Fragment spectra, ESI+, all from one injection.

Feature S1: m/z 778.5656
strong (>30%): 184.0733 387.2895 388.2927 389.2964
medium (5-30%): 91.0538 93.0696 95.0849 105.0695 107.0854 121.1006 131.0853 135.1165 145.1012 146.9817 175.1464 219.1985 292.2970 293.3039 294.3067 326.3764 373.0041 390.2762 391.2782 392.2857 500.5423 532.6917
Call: By mass alone: 145.1012 C11H13+, 135.1165 C10H15+, 131.0853 C10H11+, 121.1006 C9H13+, 107.0854 C8H11+, 105.0695 C8H9+, 95.0849 C7H11+, 93.0696 C7H9+, 91.0538 C7H7+. Possible markers: 91.0538 (benzyl or tropylium). No formula scored well. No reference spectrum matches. RT 56.1 min.

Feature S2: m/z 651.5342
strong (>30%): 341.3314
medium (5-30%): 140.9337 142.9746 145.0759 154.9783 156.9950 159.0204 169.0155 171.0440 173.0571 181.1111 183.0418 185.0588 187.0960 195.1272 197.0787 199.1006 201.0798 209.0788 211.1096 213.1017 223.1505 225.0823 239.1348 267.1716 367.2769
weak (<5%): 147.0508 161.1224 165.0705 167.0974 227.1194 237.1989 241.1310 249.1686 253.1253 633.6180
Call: Ion formula C43H71O4+; adduct and structure open. This scan alone may not settle the call. Much of the strong signal is not assigned to this ion. RT 56.3 min.

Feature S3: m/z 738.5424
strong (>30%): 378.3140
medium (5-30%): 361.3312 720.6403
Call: Ion formula C42H77NO7P+; adduct and structure open. Class: Glycerophospholipids. This scan alone may not settle the call. RT 56.4 min.
Assigned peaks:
- 361.3312: C21H45O4+

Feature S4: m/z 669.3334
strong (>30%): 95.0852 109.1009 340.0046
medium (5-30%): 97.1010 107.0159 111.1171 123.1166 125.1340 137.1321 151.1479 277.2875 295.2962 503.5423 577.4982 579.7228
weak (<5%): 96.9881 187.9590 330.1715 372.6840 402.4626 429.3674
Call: By mass alone: 151.1479 C11H19+, 137.1321 C10H17+, 123.1166 C9H15+, 111.1171 C8H15+, 109.1009 C8H13+, 97.1010 C7H13+, 95.0852 C7H11+. No formula scored well. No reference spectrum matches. RT 56.4 min.

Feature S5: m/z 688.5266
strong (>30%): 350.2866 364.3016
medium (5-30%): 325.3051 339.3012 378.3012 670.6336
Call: Ion formula C38H75NO7P+; adduct and structure open. This scan alone may not settle the call. RT 56.5 min.

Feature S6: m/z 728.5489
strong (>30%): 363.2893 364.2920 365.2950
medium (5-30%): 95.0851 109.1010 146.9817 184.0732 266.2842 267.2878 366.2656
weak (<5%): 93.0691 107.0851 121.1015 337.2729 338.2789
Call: By mass alone: 109.1010 C8H13+, 95.0851 C7H11+. No formula scored well. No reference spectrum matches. RT 56.6 min.

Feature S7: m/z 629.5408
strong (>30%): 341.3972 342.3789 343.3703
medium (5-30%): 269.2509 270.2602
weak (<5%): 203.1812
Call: Best ion formula, uncertain: C41H71O4+. What was isolated is the M+2 isotope of that ion. RT 56.9 min.

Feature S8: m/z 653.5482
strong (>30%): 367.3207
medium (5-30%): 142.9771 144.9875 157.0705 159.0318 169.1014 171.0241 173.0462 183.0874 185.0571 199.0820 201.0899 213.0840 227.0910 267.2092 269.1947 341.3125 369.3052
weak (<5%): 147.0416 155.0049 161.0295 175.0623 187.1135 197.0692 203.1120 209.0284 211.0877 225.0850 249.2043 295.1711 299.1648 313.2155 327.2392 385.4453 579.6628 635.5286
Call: Ion formula C43H73O4+; adduct and structure open. Class: Glycerolipids. This scan alone may not settle the call. RT 57.0 min.
Assigned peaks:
- 367.3207: C23H43O3+
- 313.2155: C21H29O2+
- 201.0899: C13H13O2+
- 169.1014: C13H13+

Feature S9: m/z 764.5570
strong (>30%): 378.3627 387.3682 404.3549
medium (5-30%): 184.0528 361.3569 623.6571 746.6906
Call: Best ion formula, uncertain: C44H79NO7P+. This scan alone may not settle the call. Much of the strong signal is not assigned to this ion. RT 57.1 min.

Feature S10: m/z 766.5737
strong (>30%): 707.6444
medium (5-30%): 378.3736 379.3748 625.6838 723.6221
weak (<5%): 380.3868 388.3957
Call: Best ion formula, uncertain: C44H81NO7P+. Much of the strong signal is not assigned to this ion. RT 57.3 min.

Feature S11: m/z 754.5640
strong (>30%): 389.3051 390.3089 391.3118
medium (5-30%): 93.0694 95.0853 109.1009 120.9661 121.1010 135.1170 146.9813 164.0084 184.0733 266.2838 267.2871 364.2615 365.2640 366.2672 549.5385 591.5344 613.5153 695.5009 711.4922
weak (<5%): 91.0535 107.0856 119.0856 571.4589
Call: By mass alone: 135.1170 C10H15+, 121.1010 C9H13+, 109.1009 C8H13+, 95.0853 C7H11+, 93.0694 C7H9+. No formula scored well. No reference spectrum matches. RT 57.4 min.

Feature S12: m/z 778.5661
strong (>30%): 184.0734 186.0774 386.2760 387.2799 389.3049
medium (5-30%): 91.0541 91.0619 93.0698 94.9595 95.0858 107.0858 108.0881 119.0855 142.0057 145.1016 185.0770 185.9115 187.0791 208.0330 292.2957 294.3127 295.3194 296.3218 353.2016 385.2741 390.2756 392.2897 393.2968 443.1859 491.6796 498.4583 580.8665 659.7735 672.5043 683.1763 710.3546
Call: By mass alone: 145.1016 C11H13+, 119.0855 C9H11+, 107.0858 C8H11+, 95.0858 C7H11+, 93.0698 C7H9+, 91.0541 C7H7+. No formula scored well. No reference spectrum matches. RT 57.6 min.

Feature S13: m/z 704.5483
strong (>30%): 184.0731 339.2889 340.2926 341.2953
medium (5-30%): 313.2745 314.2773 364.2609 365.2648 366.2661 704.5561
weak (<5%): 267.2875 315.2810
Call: Best ion formula, uncertain: C39H77NO7P+. What was isolated is the M+2 isotope of that ion. RT 57.6 min.

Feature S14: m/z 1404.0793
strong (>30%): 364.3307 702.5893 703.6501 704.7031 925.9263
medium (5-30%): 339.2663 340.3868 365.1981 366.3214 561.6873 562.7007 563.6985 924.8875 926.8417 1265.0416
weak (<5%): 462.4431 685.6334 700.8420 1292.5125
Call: Best ion formula, uncertain: C78H153N2O14P2+. Another ion of the same compound would help confirm this. Much of the strong signal is not assigned to this ion. RT 57.8 min.

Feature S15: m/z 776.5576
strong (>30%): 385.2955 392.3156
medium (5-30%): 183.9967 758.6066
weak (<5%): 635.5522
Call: Tentatively the lipid PE 40:5 (C45H80NO8P, [M+H-H2O]+). This scan alone may not settle the call. RT 58.0 min.
Assigned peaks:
- 392.3156: C24H42NO3+

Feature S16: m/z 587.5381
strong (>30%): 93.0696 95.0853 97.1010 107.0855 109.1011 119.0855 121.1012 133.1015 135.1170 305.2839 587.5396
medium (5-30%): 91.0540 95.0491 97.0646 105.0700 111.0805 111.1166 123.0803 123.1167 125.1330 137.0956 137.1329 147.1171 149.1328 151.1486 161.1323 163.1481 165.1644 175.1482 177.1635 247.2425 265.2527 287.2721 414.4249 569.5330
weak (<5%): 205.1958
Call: Best ion formula, uncertain: C39H71O3+. RT 58.1 min.
Assigned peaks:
- 587.5396: C39H71O3+ (precursor)
- 305.2839: C21H37O+
- 287.2721: C21H35+
- 265.2527: C18H33O+
- 247.2425: C18H31+
- 205.1958: C15H25+
- 177.1635: C13H21+
- 175.1482: C13H19+
- 165.1644: C12H21+
- 163.1481: C12H19+
- 161.1323: C12H17+
- 151.1486: C11H19+
- 149.1328: C11H17+
- 147.1171: C11H15+
- 137.1329: C10H17+
- 137.0956: C9H13O+
- 135.1170: C10H15+
- 133.1015: C10H13+
- 125.1330: C9H17+
- 123.1167: C9H15+
- 123.0803: C8H11O+
- 121.1012: C9H13+
- 119.0855: C9H11+
- 111.1166: C8H15+
- 111.0805: C7H11O+
- 109.1011: C8H13+
- 107.0855: C8H11+
- 105.0700: C8H9+
- 97.1010: C7H13+
- 97.0646: C6H9O+
- 95.0853: C7H11+
- 95.0491: C6H7O+
- 93.0696: C7H9+
- 91.0540: C7H7+

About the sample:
Sample origin: Homo sapiens
Mass spectrometer: LTQ Orbitrap Velos
Sample metadata: time: 0 hours; method: lipidomics, positive mode; treatment: mock infection; material: Calu-3 2B4 cells
Dataset: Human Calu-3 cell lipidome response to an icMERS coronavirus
